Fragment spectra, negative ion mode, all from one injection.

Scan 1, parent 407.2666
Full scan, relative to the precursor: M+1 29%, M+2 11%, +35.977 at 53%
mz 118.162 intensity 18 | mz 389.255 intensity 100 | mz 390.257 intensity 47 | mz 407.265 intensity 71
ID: Tentative composition C20H39O8-. This scan alone may not settle the call. RT 511 s.
Assigned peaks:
389.255 C20H37O7-
407.265 precursor

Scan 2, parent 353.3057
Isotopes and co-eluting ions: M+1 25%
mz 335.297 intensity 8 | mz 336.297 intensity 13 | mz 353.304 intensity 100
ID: C22H41O3-; most likely C22H42O3 as [M-H]-. No structure assigned. RT 512 s.

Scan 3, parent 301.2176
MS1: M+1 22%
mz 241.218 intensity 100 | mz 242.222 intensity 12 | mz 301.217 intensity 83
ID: C20H29O2-; most likely C20H30O2 as [M-H]-. No structure assigned. RT 512 s.

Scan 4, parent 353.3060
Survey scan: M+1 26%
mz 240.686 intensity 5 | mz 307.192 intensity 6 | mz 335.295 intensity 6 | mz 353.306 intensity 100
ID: Tentative composition C22H41O3-. RT 514 s.

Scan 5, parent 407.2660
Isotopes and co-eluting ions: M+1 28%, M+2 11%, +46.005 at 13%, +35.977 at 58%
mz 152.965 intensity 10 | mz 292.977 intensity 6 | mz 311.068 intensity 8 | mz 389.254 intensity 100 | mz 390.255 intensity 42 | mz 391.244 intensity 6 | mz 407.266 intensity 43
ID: Tentative composition C20H39O8-. This scan alone may not settle the call. RT 516 s.
Assigned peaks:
389.254 C20H37O7-
407.266 precursor

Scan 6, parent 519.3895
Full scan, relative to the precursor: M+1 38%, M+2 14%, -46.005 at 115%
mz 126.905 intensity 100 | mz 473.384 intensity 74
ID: Tentative composition C28H55O8-. Some main peaks are unassigned, so the spectrum may be mixed. RT 519 s.

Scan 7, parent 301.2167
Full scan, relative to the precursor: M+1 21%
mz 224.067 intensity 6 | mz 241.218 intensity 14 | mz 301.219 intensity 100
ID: The ion is C20H29O2-. This scan alone may not settle the call. RT 519 s.

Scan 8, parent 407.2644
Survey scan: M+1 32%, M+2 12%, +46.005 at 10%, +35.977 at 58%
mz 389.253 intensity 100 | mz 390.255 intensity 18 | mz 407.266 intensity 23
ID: Tentative composition C20H39O8-. This scan alone may not settle the call. RT 519 s.

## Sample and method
Sample origin: Asparagopsis taxiformis
Acquired on: Bruker timsTOF
This injection: material: gametophyte thalli; time: Summer; sampling year: 2021; site: Shikmona; chromatography: Reversed phase; Phenomenex Kinetex C18 (50 x 2.1mm,1.7um); temp: 29
Study: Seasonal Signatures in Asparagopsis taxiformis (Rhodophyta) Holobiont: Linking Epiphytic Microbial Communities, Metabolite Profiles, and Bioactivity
